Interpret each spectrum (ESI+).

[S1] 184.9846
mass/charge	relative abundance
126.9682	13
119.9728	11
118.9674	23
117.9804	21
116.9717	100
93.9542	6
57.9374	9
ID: Reads as inorganic or metal-containing ion. Eluted at 11.1 min.

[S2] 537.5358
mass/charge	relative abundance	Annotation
537.5384	4	C34H69N2O2+ precursor
535.3259	3
426.7950	2
381.8009	2
300.3087	6
299.3055	20	C18H39N2O+
284.2856	3
283.2820	22
282.2790	100	C18H36NO+
281.2944	15	C18H37N2+
ID: [M+H]+ of C34H68N2O2; a weak lead is N-[2-(hexadecanoylamino)ethyl]hexadecanamide, CCCCCCCCCCCCCCCC(=O)NCCNC(=O)CCCCCCCCCCCCCCC or something close to it. Likely class: Fatty Acyls. Eluted at 11.3 min.
Possible structures for C34H68N2O2 [M+H]+ (probability): N-[2-(hexadecanoylamino)ethyl]hexadecanamide, CCCCCCCCCCCCCCCC(=O)NCCNC(=O)CCCCCCCCCCCCCCC 66%; something else 34%

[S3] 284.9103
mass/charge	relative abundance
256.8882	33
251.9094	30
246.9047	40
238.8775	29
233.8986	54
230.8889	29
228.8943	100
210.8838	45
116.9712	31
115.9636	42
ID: Reads as inorganic or metal-containing ion. Eluted at 11.3 min.

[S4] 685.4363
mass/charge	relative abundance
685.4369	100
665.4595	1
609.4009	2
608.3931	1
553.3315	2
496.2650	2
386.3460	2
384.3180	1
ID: Ion formula probably C42H63NaO4P+. This ion alone may not settle the call. Eluted at 11.3 min.

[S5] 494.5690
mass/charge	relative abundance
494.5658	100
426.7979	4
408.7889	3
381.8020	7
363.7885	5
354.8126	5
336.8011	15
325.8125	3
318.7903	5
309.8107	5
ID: Reads as inorganic or metal-containing ion. Eluted at 11.5 min.

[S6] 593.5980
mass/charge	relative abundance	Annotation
593.6014	11	C38H77N2O2+ precursor
328.3365	9
327.3361	23	C20H43N2O+
312.3169	2
311.3139	25
310.3108	100	C20H40NO+
309.3271	12	C20H41N2+
282.2844	2
135.9670	2
ID: [M+H]+ of C38H76N2O2; probably CCCCCCCCCCCCCCCCCC(=O)NCCNC(=O)CCCCCCCCCCCCCCCCC or a near isomer. Likely class: Fatty Acyls. Eluted at 11.5 min.
Possible structures for C38H76N2O2 [M+H]+ (probability): CCCCCCCCCCCCCCCCCC(=O)NCCNC(=O)CCCCCCCCCCCCCCCCC 75%; something else 25%

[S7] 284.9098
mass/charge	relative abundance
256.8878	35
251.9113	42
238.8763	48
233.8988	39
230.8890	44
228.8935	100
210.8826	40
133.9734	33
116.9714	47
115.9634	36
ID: Reads as inorganic or metal-containing ion. Eluted at 11.8 min.

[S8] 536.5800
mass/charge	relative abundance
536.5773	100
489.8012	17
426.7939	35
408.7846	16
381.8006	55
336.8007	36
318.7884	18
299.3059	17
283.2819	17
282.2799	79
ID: Reads as inorganic or metal-containing ion. Eluted at 11.9 min.

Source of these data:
Sample origin: Leptospira
Mass spectrometer: maXis
Method: C18 LC-MS/MS positive mode, maXis
Medium: minimal medium
Strain: Manilae
Data set: Leptospira-media-test
